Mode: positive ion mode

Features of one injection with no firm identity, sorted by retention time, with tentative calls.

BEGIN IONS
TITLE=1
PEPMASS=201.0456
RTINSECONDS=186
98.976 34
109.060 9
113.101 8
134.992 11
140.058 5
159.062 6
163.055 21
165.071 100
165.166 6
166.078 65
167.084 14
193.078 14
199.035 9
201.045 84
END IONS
Best ion formula, uncertain: C13H10Cl+. This spectrum alone may not be enough to confirm it.

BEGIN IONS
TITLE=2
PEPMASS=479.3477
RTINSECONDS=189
88.039 16 C3H6NO2+
104.109 9
105.067 39
107.089 10
123.080 13 C8H11O+
143.093 10
145.098 11
155.086 11 C12H11+
159.115 19 C12H15+
161.130 19
211.150 9
215.177 9
225.159 12 C12H21N2O2+
231.166 12
293.185 10 C16H25N2O3+
426.301 17 C27H40NO3+ loss of 2 H2O + NH3
443.329 71
444.324 24
461.336 100 C27H45N2O4+ loss of H2O
462.338 17
477.249 11
479.350 43 C27H47N2O5+ precursor
END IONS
Best ion formula, uncertain: C27H47N2O5+. Confidence 0.53.

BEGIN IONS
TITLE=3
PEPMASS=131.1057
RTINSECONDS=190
75.044 14 C3H7O2+ loss of C4H8
82.012 6
83.049 10 C5H7O+ loss of C2H8O
86.098 4
87.042 12
89.059 100
90.063 5
91.054 5
95.088 10
101.060 10 C5H9O2+ loss of C2H6
103.074 18
104.078 5
112.085 5
131.105 88 C7H15O2+ precursor
END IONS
Ion C7H15O2+, likely [M+H]+ of C7H14O2; structure open. Class: Fatty Acyls. This scan alone may not settle the call. Confidence 0.88.
Structure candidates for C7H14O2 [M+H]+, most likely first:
  Heptanoate, CCCCCCC(=O)O, p=0.29
  2-methylhexanoic acid, CCCCC(C)C(=O)O, p=0.04
  5-methylhexanoic acid, CC(C)CCCC(=O)O, p=0.04
  CCCC(C)CC(=O)O, p=0.04
  Methyl hexanoate, CCCCCC(=O)OC, p=0.03
  not listed, p=0.56

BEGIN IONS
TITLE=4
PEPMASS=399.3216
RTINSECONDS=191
79.047 8
81.070 10 C6H9+
91.050 13 C2H7N2O2+
105.071 8
121.101 12 C9H13+
123.077 8 C3H11N2O3+
157.101 12 C12H13+
203.123 9
224.111 9
316.260 14
334.274 18 C21H36NO2+ loss of CH7NO2
362.269 12
363.300 100 C22H39N2O2+ loss of 2 H2O
364.276 20
364.300 23
365.285 14
379.292 11
381.308 79 C22H41N2O3+ loss of H2O
382.313 40
383.330 8
397.229 8
397.300 33
END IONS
Best ion formula, uncertain: C22H43N2O4+. Confidence 0.80.

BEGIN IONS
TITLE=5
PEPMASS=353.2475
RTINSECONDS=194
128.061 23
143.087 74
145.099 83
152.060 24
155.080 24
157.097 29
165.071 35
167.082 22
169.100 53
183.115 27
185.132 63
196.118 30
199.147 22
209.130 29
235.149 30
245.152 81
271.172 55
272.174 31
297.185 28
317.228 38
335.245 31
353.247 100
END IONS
Best ion formula, uncertain: C24H33O2+.

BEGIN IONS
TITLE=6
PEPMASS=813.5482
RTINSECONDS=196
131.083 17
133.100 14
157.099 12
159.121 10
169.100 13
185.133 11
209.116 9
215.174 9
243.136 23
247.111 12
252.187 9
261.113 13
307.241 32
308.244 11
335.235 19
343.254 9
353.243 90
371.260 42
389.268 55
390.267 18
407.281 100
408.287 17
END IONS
Best ion formula, uncertain: C48H77O10+.

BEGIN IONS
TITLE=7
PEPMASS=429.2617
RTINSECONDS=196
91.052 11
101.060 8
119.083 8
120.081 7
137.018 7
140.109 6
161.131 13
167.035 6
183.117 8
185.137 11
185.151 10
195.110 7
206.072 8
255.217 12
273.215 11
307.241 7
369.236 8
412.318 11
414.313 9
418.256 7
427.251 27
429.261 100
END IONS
Fragments with one fitting formula: 161.131 C12H17+, 120.081 C8H10N+, 101.060 C5H9O2+. Formula: undetermined. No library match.

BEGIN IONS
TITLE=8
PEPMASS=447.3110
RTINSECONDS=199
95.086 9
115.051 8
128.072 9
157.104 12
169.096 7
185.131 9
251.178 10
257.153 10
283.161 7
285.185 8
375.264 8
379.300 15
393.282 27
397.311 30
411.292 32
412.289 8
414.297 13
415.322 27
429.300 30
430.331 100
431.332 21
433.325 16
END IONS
Best ion formula, uncertain: C27H43O5+. Much of the strong signal is not assigned to this ion.

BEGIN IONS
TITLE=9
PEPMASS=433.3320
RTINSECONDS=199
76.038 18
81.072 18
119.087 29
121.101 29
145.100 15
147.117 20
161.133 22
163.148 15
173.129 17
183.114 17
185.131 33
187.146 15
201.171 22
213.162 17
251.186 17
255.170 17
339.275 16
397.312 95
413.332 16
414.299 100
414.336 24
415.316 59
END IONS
Best ion formula, uncertain: C27H45O4+. Much of the strong signal is not assigned to this ion.

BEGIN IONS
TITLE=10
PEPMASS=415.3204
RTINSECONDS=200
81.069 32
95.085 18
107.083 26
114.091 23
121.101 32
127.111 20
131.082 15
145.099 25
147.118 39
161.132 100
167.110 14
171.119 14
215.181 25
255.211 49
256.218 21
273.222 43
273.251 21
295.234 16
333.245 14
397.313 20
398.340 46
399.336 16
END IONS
Fragments with one fitting formula: 161.132 C12H17+, 121.101 C9H13+, 114.091 C6H12NO+, 95.085 C7H11+. Formula: undetermined. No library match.

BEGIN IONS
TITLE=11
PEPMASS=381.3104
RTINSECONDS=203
79.054 8 C6H7+
107.085 6 C8H11+
118.063 7
132.012 6
135.115 9
151.073 15
163.076 13
165.090 6 C10H13O2+
201.172 12
202.125 6
215.142 7
281.229 7
292.195 7
327.960 6
345.287 8 C22H37N2O+ loss of 2 H2O
346.268 20
348.153 6
352.188 6
361.283 7
363.300 100 C22H39N2O2+ loss of H2O
364.300 11
381.306 17 C22H41N2O3+ precursor
END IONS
Best ion formula, uncertain: C22H41N2O3+. Confidence 0.90.

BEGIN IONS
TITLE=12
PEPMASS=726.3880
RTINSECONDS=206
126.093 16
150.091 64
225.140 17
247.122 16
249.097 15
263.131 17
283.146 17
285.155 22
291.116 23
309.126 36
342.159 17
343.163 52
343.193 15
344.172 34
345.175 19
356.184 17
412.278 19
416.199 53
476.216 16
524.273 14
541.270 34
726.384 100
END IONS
Fragments with one fitting formula: 150.091 C9H12NO+. Tentative formulas, best first: C37H60NO11S+ (score 0.08, explains 92%). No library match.

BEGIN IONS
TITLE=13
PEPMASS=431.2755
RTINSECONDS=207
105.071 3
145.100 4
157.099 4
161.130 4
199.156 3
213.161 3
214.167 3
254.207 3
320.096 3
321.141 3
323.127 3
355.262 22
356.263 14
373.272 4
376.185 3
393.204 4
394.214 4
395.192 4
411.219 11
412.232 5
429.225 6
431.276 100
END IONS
Best ion formula, uncertain: C24H40NaO5+.

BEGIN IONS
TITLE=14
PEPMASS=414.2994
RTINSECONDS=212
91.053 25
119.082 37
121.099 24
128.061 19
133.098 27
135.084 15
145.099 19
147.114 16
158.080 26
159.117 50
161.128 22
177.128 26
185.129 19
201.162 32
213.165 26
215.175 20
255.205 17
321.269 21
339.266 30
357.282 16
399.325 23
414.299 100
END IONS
Ion formula C26H40NO3+; adduct and structure open. Possibly formed in the source.

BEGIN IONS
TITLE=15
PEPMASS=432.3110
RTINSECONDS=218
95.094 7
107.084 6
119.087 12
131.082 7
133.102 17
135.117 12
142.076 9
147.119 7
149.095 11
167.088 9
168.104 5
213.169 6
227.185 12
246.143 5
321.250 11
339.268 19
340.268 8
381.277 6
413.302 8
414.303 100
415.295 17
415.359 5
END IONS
Ion formula C26H42NO4+; adduct and structure open. Possibly formed in the source.

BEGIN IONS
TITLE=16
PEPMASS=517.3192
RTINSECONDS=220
119.086 11
121.102 9
133.099 5
137.131 7 C10H17+
145.102 7
147.117 5 C11H15+
157.094 5
227.176 9
229.197 6 C14H29S+
239.177 5
293.115 5
365.319 7
377.344 5
381.223 5
383.331 10 C24H47OS+
463.287 100 C27H43O4S+ loss of 3 H2O
464.297 14
465.293 5
481.295 29 C27H45O5S+ loss of 2 H2O
514.346 5
515.297 6
515.369 5
END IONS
Ion C27H49O7S+, likely [M+H]+ of C27H48O7S; structure open. Class: Steroids and steroid derivatives. Confidence 0.71.

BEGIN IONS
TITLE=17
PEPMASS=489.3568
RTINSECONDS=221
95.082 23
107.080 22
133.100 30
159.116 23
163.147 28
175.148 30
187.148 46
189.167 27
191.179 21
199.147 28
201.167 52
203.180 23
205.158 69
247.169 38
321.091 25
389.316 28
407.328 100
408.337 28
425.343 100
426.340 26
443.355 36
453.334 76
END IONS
Ion formula C30H49O5+; adduct and structure open. This scan alone may not settle the call.

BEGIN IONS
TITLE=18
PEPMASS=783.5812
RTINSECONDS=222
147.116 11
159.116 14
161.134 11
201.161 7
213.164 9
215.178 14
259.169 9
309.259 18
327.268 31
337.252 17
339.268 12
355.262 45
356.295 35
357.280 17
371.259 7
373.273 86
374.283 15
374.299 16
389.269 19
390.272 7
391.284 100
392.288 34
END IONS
Fragments with one fitting formula: 159.116 C12H15+, 147.116 C11H15+. Formula: undetermined. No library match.

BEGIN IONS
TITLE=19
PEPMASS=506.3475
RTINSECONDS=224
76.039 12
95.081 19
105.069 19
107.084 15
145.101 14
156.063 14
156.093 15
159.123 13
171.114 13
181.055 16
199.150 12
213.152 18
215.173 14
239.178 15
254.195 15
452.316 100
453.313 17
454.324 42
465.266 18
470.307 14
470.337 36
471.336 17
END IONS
Ion formula C29H48NO6+; adduct and structure open.

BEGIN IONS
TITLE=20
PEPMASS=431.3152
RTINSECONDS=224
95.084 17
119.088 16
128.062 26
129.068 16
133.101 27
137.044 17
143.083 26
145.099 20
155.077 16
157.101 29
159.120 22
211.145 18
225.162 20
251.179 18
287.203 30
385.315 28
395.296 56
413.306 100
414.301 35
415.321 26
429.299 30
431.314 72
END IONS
Ion formula C27H43O4+; adduct and structure open.

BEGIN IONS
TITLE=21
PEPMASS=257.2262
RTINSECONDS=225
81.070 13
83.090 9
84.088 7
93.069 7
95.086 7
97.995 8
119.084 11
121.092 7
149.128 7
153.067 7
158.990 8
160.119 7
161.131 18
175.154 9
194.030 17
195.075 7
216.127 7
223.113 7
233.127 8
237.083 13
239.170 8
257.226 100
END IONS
Best ion formula, uncertain: C19H29+.

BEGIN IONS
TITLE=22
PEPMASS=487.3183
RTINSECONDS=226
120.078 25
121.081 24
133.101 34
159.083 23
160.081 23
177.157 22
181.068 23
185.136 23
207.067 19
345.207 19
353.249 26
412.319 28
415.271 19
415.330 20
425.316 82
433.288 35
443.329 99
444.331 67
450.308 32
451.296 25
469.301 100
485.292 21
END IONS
Mass differences fit 2 H2O to 451.296, CO2 to 443.329. Fragments with one fitting formula: 133.101 C10H13+. Formula: undetermined. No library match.
